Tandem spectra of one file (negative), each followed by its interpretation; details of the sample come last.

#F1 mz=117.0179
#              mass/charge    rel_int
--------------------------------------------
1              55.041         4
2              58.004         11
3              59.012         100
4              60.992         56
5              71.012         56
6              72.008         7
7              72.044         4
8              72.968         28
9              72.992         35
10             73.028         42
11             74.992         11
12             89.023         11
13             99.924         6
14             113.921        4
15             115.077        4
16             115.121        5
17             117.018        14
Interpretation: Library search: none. No formula scored well. Mass differences fit CO to 89.023, CO2 to 73.028, CH2O2 to 71.012. RT = 6.2 min Energy setting: 35.

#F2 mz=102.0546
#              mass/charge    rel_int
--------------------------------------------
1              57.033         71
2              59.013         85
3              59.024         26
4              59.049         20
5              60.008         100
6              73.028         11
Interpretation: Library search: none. No formula scored well. Mass differences fit C3H6 to 60.008, CH3NO to 57.033. The spectrum may be mixed. RT = 6.9 min Energy setting: 35.

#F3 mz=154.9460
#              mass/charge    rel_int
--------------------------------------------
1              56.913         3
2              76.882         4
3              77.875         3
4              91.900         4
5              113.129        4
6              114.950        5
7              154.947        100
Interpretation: Reads as inorganic or metal-containing ion. (p = 0.65). RT = 15.7 min Energy setting: 35.

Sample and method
Sample origin: Mus musculus
Acquired on: Thermo Q Exactive Orbitrap
Study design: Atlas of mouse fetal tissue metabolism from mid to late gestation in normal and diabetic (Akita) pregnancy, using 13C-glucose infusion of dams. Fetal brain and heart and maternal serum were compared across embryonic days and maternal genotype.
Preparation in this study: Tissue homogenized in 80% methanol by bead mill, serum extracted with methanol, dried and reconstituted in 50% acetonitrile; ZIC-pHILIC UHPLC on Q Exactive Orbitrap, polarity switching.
Treatment: 13C-glucose infusion of dam for 3 hours
Material: fetal brain
Health: diabetic pregnancy (hyperglycemic)
Time: embryonic day 15
Genotype: Akita diabetic dam
Title: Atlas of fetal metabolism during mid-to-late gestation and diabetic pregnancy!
